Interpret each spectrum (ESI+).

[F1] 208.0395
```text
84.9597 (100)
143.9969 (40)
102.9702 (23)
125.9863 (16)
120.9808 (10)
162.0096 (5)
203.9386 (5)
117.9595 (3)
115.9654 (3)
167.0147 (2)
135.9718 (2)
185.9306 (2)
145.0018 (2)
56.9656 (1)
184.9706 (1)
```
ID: Reads as calcium adduct ion (CaC7H10N3O2+). Estimated probability 0.80. RT = 4.4 min

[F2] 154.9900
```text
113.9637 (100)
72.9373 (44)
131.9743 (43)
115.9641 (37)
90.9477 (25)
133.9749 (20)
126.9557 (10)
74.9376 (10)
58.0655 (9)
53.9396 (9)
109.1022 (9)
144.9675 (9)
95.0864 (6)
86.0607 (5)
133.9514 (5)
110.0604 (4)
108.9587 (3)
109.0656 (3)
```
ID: Reads as inorganic or metal-containing ion. Estimated probability 0.80. RT = 4.5 min

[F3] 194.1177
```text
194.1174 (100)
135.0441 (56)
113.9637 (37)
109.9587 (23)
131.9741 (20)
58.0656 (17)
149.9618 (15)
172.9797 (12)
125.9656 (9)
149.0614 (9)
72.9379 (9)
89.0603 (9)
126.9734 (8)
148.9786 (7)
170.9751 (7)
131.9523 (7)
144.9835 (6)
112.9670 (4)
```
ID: Best ion formula, uncertain: C11H16NO2+. RT = 4.5 min

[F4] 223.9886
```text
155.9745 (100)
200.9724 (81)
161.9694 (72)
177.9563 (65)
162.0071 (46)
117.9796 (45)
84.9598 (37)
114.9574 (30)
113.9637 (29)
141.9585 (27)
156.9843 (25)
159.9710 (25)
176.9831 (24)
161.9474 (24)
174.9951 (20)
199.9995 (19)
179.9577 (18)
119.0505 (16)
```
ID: Reads as inorganic or metal-containing ion. Estimated probability 0.65. RT = 4.5 min

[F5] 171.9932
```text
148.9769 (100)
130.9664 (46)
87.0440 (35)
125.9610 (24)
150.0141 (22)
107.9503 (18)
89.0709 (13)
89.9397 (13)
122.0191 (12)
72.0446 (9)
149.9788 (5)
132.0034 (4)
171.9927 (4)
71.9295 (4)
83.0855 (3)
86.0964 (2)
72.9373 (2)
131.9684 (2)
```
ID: Reads as inorganic or metal-containing ion. Estimated probability 0.80. RT = 4.5 min

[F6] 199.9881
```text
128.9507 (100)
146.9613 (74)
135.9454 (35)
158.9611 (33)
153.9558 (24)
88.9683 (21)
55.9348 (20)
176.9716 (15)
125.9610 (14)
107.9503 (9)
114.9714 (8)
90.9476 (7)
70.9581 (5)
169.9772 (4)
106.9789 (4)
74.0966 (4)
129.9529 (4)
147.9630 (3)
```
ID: Reads as inorganic or metal-containing ion. Estimated probability 0.80. RT = 4.5 min

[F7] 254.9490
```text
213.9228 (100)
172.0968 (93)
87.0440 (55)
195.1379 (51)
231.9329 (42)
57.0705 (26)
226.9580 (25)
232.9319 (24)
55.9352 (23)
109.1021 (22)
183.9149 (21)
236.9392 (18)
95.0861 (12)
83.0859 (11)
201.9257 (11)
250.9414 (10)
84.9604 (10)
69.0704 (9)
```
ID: Reads as inorganic or metal-containing ion. A better scan would help confirm this. Estimated probability 0.78. RT = 4.6 min

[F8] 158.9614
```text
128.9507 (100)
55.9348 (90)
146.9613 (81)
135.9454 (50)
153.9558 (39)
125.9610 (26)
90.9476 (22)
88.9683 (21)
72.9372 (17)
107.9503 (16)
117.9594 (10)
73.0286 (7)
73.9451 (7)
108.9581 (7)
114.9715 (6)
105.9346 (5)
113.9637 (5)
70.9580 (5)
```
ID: Reads as inorganic or metal-containing ion. Estimated probability 0.80. RT = 4.6 min

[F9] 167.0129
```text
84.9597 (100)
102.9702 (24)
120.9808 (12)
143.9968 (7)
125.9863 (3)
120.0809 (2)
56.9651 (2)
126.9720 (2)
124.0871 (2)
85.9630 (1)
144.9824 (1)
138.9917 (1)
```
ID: Reads as inorganic or metal-containing ion. Estimated probability 0.80. RT = 4.6 min

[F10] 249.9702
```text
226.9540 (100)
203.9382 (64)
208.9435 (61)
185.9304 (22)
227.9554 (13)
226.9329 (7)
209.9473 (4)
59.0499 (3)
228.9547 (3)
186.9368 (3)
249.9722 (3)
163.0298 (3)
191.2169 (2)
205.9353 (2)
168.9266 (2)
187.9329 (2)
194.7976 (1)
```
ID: Reads as inorganic or metal-containing ion. Estimated probability 0.80. RT = 4.6 min

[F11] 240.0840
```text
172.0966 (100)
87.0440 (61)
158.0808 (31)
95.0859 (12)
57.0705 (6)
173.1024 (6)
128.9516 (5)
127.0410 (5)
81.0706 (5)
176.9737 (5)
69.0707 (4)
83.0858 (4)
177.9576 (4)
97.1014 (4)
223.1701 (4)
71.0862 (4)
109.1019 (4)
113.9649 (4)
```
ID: Likely formula C11H13NO5 ([M+H]+, ion C11H14NO5+). Estimated probability 0.72. RT = 4.6 min.
Peaks:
- 57.0705 = C4H9+ (loss of C7H5NO5)
- 69.0707 = C5H9+ (loss of C6H5NO5)
- 81.0706 = C6H9+ (loss of C5H5NO5)
- 83.0858 = C6H11+ (loss of C5H3NO5)
- 87.0440 = C4H7O2+ (loss of C7H7NO3)
- 95.0859 = C7H11+ (loss of C4H3NO5)
- 158.0808 = C7H12NO3+ (loss of C4H2O2)

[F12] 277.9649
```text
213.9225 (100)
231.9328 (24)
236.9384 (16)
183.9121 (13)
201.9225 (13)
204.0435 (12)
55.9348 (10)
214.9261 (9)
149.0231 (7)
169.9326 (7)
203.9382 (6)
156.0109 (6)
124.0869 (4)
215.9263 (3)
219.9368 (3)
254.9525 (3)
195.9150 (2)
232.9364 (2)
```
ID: Reads as inorganic or metal-containing ion. Estimated probability 0.80. RT = 4.6 min

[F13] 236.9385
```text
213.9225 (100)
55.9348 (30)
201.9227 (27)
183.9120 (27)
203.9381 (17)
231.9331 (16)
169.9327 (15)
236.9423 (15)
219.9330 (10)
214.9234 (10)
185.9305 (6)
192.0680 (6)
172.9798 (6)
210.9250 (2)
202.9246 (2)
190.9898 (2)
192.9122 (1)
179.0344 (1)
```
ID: Reads as inorganic or metal-containing ion. Estimated probability 0.80. RT = 4.6 min

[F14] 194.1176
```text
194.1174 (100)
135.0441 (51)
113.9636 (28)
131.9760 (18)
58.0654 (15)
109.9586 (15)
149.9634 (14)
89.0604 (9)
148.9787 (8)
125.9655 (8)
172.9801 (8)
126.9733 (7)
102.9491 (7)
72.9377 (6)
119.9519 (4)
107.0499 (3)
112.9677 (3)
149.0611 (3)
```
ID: The ion is C11H16NO2+. RT = 4.7 min

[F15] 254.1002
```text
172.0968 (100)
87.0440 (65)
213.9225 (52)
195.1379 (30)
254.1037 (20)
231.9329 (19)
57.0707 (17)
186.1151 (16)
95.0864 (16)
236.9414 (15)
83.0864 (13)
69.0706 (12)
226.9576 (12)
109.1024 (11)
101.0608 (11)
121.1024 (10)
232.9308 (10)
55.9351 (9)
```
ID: Tentatively 2-[acetyl(2-acetyloxyethyl)amino]ethyl acetate, CC(=O)OCCN(CCOC(C)=O)C(C)=O (C10H17NO5, [M+Na]+). Likely class: Carboxylic acids and derivatives. Estimated probability 0.66. RT = 4.7 min.
Peaks:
- 57.0707 = C4H9+ (loss of C6H8NNaO5)
- 69.0706 = C5H9+ (loss of C5H8NNaO5)
- 83.0864 = C6H11+ (loss of C4H6NNaO5)
- 87.0440 = C4H7O2+ (loss of C6H10NNaO3)
- 95.0864 = C7H11+ (loss of C3H6NNaO5)
- 172.0968 = C8H14NO3+ (loss of C2H3NaO2)
Chance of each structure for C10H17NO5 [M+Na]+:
- 2-[acetyl(2-acetyloxyethyl)amino]ethyl acetate, CC(=O)OCCN(CCOC(C)=O)C(C)=O 0.66
- something else 0.34

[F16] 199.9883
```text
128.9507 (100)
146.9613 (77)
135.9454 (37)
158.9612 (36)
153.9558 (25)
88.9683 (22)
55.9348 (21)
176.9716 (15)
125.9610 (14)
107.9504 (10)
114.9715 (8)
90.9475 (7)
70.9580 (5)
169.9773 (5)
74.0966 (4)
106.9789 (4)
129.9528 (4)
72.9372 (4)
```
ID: Reads as inorganic or metal-containing ion. Estimated probability 0.80. RT = 4.7 min

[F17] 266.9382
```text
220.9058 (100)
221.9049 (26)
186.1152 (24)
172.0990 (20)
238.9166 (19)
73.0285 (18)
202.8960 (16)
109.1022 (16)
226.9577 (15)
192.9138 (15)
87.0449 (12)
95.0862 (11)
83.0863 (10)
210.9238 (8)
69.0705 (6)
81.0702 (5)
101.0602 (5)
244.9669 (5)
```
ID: Reads as inorganic or metal-containing ion. A better scan would help confirm this. Estimated probability 0.78. RT = 4.7 min

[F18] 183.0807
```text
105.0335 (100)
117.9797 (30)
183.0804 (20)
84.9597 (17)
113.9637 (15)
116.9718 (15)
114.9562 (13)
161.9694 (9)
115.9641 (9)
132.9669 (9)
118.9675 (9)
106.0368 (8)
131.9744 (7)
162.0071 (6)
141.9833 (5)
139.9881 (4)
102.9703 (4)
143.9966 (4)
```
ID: Likely Benzophenone, O=C(c1ccccc1)c1ccccc1 (C13H10O, [M+H]+). Estimated probability 0.76. RT = 4.8 min.
Peaks:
- 105.0335 = C7H5O+ benzoyl
- 183.0804 = C13H11O+ precursor
Chance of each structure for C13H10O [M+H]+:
- Benzophenone, O=C(c1ccccc1)c1ccccc1 0.76
- something else 0.24

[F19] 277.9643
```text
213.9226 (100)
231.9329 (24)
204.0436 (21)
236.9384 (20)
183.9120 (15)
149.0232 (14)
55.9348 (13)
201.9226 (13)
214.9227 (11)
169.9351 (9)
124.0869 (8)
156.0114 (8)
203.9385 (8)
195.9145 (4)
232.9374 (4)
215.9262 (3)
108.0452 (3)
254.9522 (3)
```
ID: Reads as inorganic or metal-containing ion. Estimated probability 0.80. RT = 4.9 min

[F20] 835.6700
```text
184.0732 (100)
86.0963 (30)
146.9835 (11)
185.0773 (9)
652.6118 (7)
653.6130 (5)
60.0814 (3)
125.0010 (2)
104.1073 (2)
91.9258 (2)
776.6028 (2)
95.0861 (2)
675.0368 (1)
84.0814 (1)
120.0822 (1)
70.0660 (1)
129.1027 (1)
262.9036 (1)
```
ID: Best ion formula, uncertain: C47H93N2NaO6P+. Estimated probability 0.60. RT = 4.9 min.
Peaks:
- 86.0963 = C5H12N+
- 146.9835 = C4H4O4P+

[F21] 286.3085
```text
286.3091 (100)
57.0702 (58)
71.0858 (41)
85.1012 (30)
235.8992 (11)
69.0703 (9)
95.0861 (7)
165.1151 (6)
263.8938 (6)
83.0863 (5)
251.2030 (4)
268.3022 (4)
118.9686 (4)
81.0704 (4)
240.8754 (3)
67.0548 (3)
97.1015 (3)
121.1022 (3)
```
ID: Best ion formula, uncertain: C18H40NO+. A better scan would help confirm this. Estimated probability 0.82. RT = 4.9 min.
Peaks:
- 57.0702 = C4H9+
- 67.0548 = C5H7+
- 69.0703 = C5H9+
- 71.0858 = C5H11+
- 81.0704 = C6H9+
- 83.0863 = C6H11+
- 85.1012 = C6H13+
- 95.0861 = C7H11+ (loss of C11H29NO)
- 97.1015 = C7H13+ (loss of C11H27NO)
- 286.3091 = C18H40NO+ precursor

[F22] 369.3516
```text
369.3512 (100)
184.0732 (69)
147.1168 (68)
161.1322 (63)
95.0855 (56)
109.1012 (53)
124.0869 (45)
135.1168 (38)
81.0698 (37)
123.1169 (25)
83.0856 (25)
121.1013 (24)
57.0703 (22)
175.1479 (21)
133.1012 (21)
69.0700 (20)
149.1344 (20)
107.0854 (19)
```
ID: No formula scored well. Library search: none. RT = 5.0 min

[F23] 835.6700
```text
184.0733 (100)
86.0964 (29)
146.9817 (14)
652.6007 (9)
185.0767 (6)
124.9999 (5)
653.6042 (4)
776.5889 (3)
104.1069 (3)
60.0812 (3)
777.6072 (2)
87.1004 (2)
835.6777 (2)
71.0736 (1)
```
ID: Best ion formula, uncertain: C47H93N2NaO6P+. Estimated probability 0.60. RT = 5.1 min.
Peaks:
- 86.0964 = C5H12N+
- 146.9817 = C2H5NaO4P+

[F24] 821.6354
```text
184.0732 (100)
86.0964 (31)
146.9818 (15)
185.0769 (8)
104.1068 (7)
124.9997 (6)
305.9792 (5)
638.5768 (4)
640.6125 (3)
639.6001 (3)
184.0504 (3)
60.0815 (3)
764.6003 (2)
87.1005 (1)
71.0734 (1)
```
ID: No formula scored well. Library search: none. RT = 5.1 min

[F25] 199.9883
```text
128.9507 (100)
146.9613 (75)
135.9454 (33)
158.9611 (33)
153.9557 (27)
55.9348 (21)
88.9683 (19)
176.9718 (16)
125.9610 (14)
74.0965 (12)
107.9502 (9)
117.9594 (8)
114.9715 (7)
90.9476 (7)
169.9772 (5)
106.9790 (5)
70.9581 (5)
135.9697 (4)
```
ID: Reads as inorganic or metal-containing ion. Estimated probability 0.80. RT = 5.1 min

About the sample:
Mass spectrometer: Q Exactive
Study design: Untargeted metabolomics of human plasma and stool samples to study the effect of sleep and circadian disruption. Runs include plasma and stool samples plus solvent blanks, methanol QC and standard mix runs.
Method: C18 RP-UHPLC, positive mode, Q Exactive
Run type: blank
Project: ONR HumanStudy
